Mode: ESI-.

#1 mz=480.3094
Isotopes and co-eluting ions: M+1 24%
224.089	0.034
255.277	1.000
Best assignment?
Ion formula probably C23H47NO7P-. This scan alone may not settle the call. Some main peaks are unassigned, so the spectrum may be mixed. RT = 93.4 min CE 35.

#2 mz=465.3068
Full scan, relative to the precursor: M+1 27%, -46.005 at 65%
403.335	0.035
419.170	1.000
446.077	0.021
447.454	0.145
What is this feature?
Ion formula probably C23H45O9-. This ion alone may not settle the call. Some main peaks are unassigned, so the spectrum may be mixed. RT = 93.6 min CE 35.

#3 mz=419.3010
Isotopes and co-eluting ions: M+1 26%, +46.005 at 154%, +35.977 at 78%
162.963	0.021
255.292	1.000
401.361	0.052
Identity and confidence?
Ion formula probably C22H43O7-. This scan alone may not settle the call. RT = 93.6 min CE 35.

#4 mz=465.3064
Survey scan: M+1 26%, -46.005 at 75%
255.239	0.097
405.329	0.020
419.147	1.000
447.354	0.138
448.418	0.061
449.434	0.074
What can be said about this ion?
Ion formula probably C23H45O9-. This ion alone may not settle the call. Some main peaks are unassigned, so the spectrum may be mixed. RT = 93.7 min CE 35.

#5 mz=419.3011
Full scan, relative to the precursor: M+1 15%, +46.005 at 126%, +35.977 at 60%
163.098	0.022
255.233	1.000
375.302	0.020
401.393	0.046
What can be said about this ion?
C22H43O7-; most likely C22H44O7 as [M-H]-. No structure assigned. RT = 93.7 min CE 35.
Ranked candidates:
- 2,3,4,5,6-pentahydroxyhexyl hexadecanoate, CCCCCCCCCCCCCCCC(=O)OCC(O)C(O)C(O)C(O)CO as [M-H]- (0.23)
- [3-hydroxy-2,2-bis(hydroxymethyl)propyl] hexadecanoate, CCCCCCCCCCCCCCCC(=O)OCC(CO)(CO)CO as [M+HCOO]- (0.09)
- [2-hydroxy-3-(2-hydroxyethoxy)propyl] hexadecanoate, CCCCCCCCCCCCCCCC(=O)OCC(O)COCCO as [M+HCOO]- (0.08)
- not listed (0.60)
Peak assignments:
- 255.233: C16H31O2-

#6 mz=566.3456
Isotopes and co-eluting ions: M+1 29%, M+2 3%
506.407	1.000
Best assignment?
Composition C27H53NO9P-; not identified further. This scan alone may not settle the call. Some main peaks are unassigned, so the spectrum may be mixed. RT = 93.9 min CE 35.

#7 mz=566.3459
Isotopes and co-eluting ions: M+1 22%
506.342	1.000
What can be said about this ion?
Composition C27H53NO9P-; not identified further. This scan alone may not settle the call. RT = 93.9 min CE 35.

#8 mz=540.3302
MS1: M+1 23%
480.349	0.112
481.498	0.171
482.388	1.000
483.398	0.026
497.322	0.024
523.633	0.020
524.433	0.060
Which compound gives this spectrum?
Ion formula probably C25H51NO9P-. This scan alone may not settle the call. Some main peaks are unassigned, so the spectrum may be mixed. RT = 94.0 min CE 35.

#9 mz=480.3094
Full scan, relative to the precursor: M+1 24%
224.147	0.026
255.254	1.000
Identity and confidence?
Ion formula probably C23H47NO7P-. Some main peaks are unassigned, so the spectrum may be mixed. RT = 94.1 min CE 35.

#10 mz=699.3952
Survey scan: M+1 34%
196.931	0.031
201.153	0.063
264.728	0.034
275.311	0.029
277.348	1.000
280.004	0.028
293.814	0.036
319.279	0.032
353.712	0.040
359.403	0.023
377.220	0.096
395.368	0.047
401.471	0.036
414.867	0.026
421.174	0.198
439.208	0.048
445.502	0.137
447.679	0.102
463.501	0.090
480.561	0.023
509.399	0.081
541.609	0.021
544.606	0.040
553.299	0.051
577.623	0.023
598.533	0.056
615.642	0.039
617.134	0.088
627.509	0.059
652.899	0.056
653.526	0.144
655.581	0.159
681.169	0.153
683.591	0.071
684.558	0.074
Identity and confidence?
Ion formula probably C36H59O13-. Some main peaks are unassigned, so the spectrum may be mixed. RT = 94.2 min CE 35.

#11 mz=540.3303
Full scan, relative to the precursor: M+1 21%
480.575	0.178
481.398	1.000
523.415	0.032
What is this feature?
Ion formula probably C25H51NO9P-. Some main peaks are unassigned, so the spectrum may be mixed. RT = 94.3 min CE 35.

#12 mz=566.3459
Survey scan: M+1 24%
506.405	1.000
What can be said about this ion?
Ion formula probably C27H53NO9P-. This scan alone may not settle the call. Some main peaks are unassigned, so the spectrum may be mixed. RT = 94.5 min CE 35.

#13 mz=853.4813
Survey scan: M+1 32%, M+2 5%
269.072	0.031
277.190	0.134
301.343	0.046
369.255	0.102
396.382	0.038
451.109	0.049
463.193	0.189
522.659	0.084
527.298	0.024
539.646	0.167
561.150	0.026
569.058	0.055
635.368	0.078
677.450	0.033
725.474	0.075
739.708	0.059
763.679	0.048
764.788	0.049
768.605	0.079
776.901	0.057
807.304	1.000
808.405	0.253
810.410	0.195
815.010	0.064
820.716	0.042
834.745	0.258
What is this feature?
Ion formula probably C43H75NaO13P-. This ion alone may not settle the call. Some main peaks are unassigned, so the spectrum may be mixed. RT = 94.5 min CE 35.

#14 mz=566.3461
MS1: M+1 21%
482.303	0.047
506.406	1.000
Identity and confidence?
Ion formula probably C27H53NO9P-. Some main peaks are unassigned, so the spectrum may be mixed. RT = 94.6 min CE 35.

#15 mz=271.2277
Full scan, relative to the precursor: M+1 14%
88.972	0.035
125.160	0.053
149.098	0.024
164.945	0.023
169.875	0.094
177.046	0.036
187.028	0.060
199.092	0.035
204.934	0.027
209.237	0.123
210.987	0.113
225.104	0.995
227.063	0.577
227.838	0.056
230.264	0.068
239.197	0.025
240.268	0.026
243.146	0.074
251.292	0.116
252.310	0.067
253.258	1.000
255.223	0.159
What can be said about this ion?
Ion formula probably C16H31O3-. Some main peaks are unassigned, so the spectrum may be mixed. RT = 94.9 min CE 35.

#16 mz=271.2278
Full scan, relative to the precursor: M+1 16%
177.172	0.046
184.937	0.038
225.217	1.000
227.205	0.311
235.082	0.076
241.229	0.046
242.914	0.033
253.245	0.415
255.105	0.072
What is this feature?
Ion formula probably C16H31O3-. Some main peaks are unassigned, so the spectrum may be mixed. RT = 94.9 min CE 35.

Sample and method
Listed for the study as a whole: Petroselinum crispum, blank sample
Mass spectrometer: LTQ-FT (Thermo Fisher Scientific)
Sample metadata: tissue: shoot; cultivar: Paramount; treatment: cultivation shelf grown, 34S labeled; organism: Petroselinum crispum
Data set: LC-MS analysis of parsley
